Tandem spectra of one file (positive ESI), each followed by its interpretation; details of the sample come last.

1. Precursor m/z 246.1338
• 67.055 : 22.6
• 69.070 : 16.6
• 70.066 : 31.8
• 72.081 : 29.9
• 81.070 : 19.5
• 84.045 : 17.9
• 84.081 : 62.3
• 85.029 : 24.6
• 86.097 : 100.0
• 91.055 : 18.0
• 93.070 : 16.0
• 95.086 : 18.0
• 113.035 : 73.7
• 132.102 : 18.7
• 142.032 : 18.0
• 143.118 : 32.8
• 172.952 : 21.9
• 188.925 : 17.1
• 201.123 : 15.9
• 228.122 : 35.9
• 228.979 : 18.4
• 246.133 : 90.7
Ion formula probably C11H20NO5+. Another ion of the same compound would help confirm this. Retention 0.8 min.
Assigned peaks: 67.055 C5H7+; 69.070 C5H9+; 70.066 C4H8N+; 72.081 C4H10N+; 81.070 C6H9+; 84.045 C4H6NO+; 84.081 C5H10N+; 85.029 C4H5O2+; 86.097 C5H12N+; 91.055 C7H7+; 93.070 C7H9+; 95.086 C7H11+; 132.102 C6H14NO2+; 228.122 C11H18NO4+ (H2O lost); 246.133 C11H20NO5+ precursor

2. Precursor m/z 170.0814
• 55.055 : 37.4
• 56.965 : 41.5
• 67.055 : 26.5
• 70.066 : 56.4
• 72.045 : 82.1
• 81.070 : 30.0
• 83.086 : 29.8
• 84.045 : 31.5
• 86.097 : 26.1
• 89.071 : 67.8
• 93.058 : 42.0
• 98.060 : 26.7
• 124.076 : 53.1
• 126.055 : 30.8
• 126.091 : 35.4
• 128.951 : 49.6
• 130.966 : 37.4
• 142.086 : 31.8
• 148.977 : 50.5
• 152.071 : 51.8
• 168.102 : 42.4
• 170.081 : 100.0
Ion formula probably C8H12NO3+. Retention 0.8 min.
Assigned peaks: 55.055 C4H7+; 67.055 C5H7+; 70.066 C4H8N+; 72.045 C3H6NO+ (C5H6O2 lost); 81.070 C6H9+ (C2H3NO3 lost); 83.086 C6H11+ (C2HNO3 lost); 84.045 C4H6NO+ (C4H6O2 lost); 86.097 C5H12N+ (C3O3 lost); 93.058 C6H7N+•; 98.060 C5H8NO+ (C3H4O2 lost); 124.076 C7H10NO+ (CH2O2 lost); 126.055 C6H8NO2+ (C2H4O lost); 126.091 C7H12NO+ (CO2 lost); 142.086 C7H12NO2+ (CO lost); 152.071 C8H10NO2+ (H2O lost); 170.081 C8H12NO3+ precursor

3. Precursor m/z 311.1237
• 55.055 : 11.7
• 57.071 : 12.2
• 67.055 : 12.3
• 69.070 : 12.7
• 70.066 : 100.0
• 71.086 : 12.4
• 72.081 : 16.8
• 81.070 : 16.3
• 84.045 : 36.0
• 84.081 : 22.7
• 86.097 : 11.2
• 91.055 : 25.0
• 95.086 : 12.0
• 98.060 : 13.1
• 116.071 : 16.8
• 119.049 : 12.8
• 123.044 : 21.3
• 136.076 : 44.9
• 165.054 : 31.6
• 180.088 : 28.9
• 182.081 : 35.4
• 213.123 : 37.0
Tentatively alpha-Glutamyl-Tyrosine, NC(CCC(=O)O)C(=O)NC(Cc1ccc(O)cc1)C(=O)O or a related isomer (C14H18N2O6, [M+H]+). Retention 0.8 min.
Candidates for C14H18N2O6 [M+H]+, with the chance of each: Glutamyltyrosine, NC(CCC(=O)NC(Cc1ccc(O)cc1)C(=O)O)C(=O)O (0.25); alpha-Glutamyl-Tyrosine, NC(CCC(=O)O)C(=O)NC(Cc1ccc(O)cc1)C(=O)O (0.06); other (0.69)
Assigned peaks: 55.055 C4H7+; 57.071 C4H9+; 67.055 C5H7+; 69.070 C5H9+; 70.066 C4H8N+; 71.086 C5H11+; 72.081 C4H10N+; 81.070 C6H9+; 84.045 C4H6NO+; 84.081 C5H10N+; 86.097 C5H12N+; 91.055 C7H7+; 95.086 C7H11+; 98.060 C5H8NO+; 116.071 C5H10NO2+; 119.049 C8H7O+; 123.044 C7H7O2+; 136.076 C8H10NO+; 165.054 C9H9O3+; 180.088 C6H14NO5+; 182.081 C9H12NO3+; 213.123 C10H17N2O3+ (C4H2O3 lost)

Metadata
Organism: Mus musculus
Mass spectrometer: Q Exactive Plus
Health: acute Chagas disease
Time: 17 days after infection
Strain: C3H/HeJ
Method: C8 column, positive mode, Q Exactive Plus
Material: oesophagus
Treatment: infected, carnitine
Project: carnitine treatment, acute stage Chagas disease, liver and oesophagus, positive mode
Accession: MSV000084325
